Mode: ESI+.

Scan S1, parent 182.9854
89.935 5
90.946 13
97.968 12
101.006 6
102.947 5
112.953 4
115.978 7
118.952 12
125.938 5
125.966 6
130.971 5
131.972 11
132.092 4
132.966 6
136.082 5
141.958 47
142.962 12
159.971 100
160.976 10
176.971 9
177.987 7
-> Reads as inorganic or metal-containing ion. Observed at 0.4 min.

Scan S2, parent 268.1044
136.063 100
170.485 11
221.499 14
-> Likely Adenosine, Nc1ncnc2c1ncn2C1OC(CO)C(O)C1O or a close isomer (C10H13N5O4, [M+H]+). This scan alone may not settle the call. Observed at 0.5 min.
Ranked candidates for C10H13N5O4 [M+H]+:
- 44% Adenosine, Nc1ncnc2c1ncn2C1OC(CO)C(O)C1O
- 56% other

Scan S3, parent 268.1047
85.031 16
89.063 10
119.036 9
124.041 7
131.106 11
134.104 9
136.061 100 C5H6N5+
137.093 8
141.134 9
145.052 11
165.091 8
166.945 7
170.029 12
170.909 8
190.982 9
198.085 9
199.041 10
206.969 10
212.050 10
218.013 9
225.184 7
225.845 12
226.916 8
235.049 9
242.111 8
244.933 8
263.033 10
268.104 86 precursor
-> Tentatively Adenosine, Nc1ncnc2c1ncn2C1OC(CO)C(O)C1O or a related isomer (C10H13N5O4, [M+H]+). Likely class: Purine nucleosides. Observed at 0.6 min.
Ranked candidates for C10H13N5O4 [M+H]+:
- 10% Adenosine, Nc1ncnc2c1ncn2C1OC(CO)C(O)C1O
- 4% 2-(6-aminopurin-9-yl)-5-(hydroxymethyl)oxolane-2,3-diol, Nc1ncnc2c1ncn2C1(O)OC(CO)CC1O
- 4% 2-(hydroxymethyl)-5-(2-imino-1H-purin-9-yl)oxolane-3,4-diol, N=c1nc2c(c[nH]1)ncn2C1OC(CO)C(O)C1O
- 82% other

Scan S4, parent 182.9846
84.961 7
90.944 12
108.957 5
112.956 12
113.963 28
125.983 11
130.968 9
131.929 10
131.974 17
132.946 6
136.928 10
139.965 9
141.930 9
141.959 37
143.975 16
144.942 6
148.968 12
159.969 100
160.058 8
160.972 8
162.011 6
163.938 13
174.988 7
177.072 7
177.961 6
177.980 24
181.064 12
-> Reads as inorganic or metal-containing ion. This scan alone may not settle the call. Observed at 0.9 min.

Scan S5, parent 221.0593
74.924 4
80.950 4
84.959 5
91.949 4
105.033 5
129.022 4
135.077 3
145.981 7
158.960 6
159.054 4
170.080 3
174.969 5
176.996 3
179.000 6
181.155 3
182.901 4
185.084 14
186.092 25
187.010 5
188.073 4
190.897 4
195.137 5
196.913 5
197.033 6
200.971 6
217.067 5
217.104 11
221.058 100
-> Composition C10H10ClN4+; not identified further. This scan alone may not settle the call. Observed at 1.3 min.

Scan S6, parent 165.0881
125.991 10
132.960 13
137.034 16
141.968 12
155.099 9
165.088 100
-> Tentative composition C8H14NaO2+. This ion alone may not settle the call. Observed at 1.7 min.

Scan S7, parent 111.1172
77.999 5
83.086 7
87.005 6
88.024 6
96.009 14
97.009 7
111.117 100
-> Tentative composition C8H15+. Observed at 1.8 min.

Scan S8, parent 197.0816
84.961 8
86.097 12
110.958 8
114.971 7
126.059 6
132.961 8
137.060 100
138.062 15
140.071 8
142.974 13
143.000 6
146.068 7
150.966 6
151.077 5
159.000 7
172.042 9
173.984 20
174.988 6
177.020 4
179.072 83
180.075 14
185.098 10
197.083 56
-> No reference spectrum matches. Formula: undetermined. Neutral losses: H2O to 179.072, C2H4O2 to 137.060. Observed at 2.0 min.

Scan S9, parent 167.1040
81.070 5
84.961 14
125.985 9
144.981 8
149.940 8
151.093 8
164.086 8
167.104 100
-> Tentative composition C8H16NaO2+. This scan alone may not settle the call. Observed at 2.0 min.

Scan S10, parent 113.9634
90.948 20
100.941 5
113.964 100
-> Reads as iron adduct ion (FeC2H4NO+). This scan alone may not settle the call. Observed at 2.2 min.

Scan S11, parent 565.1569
103.039 10 C4H7O3+
151.980 10
192.044 10
247.991 9
261.035 10
271.058 20 C15H11O5+
281.073 10
283.055 32
284.073 11
295.067 9 C10H15O10+
295.096 22 C18H15O4+
309.105 22
312.165 11
313.074 100 C10H17O11+
314.071 24
334.074 9
338.078 16
350.033 11
351.082 11
379.033 9
379.095 13
415.043 11
415.100 57 C21H19O9+
433.117 89
434.137 13
435.110 10
476.530 9
565.152 75 precursor
-> Ion C26H29O14+, likely [M+H]+ of C26H28O14; structure open. Observed at 2.2 min.

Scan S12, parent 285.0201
108.036 5
127.108 7
131.022 5
138.025 5
156.012 100 C6H6NO2S+
163.110 4
165.991 4
174.968 4
215.024 6
223.940 5
226.036 11 C9H9ClN3O2+
228.952 5
241.976 7 C8H5ClN3O2S+
242.128 5
245.033 4
252.075 4
256.987 5 C8H6ClN4O2S+
259.050 6
263.068 8
267.014 6
283.209 4
285.022 46
-> Tentatively Sulfachloropyridazine, Nc1ccc(S(=O)(=O)Nc2ccc(Cl)nn2)cc1 (C10H9ClN4O2S, [M+H]+). Likely class: Benzene and substituted derivatives. Observed at 2.3 min.
Ranked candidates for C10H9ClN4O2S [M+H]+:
- 56% Sulfachloropyridazine, Nc1ccc(S(=O)(=O)Nc2ccc(Cl)nn2)cc1
- 18% Sulfaclozine, Nc1ccc(S(=O)(=O)Nc2cncc(Cl)n2)cc1
- 26% other

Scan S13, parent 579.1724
271.060 100 C15H11O5+
272.061 9
433.114 61 C21H21O10+
434.115 12
579.167 20 precursor
-> Tentatively Isorhoifolin, CC1OC(OCC2OC(Oc3cc(O)c4c(=O)cc(-c5ccc(O)cc5)oc4c3)C(O)C(O)C2O)C(O)C(O)C1O or a related isomer (C27H30O14, [M+H]+). Observed at 2.6 min.
Ranked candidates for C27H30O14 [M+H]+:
- 66% Isorhoifolin, CC1OC(OCC2OC(Oc3cc(O)c4c(=O)cc(-c5ccc(O)cc5)oc4c3)C(O)C(O)C2O)C(O)C(O)C1O
- 34% other

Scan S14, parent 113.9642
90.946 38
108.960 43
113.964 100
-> Reads as iron adduct ion (FeC2H4NO+). This scan alone may not settle the call. Observed at 2.7 min.

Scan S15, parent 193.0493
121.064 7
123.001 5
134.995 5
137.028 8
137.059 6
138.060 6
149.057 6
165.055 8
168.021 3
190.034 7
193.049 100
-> Ion C10H9O4+, likely [M+H]+ of C10H8O4; structure open. Observed at 2.7 min.

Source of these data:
Species: Citrus medica
MS platform: maXis 4G
Preparation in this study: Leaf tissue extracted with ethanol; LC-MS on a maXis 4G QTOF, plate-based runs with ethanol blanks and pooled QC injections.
Sample: strain: Citron; material: leaf; extract: ethanol
Title: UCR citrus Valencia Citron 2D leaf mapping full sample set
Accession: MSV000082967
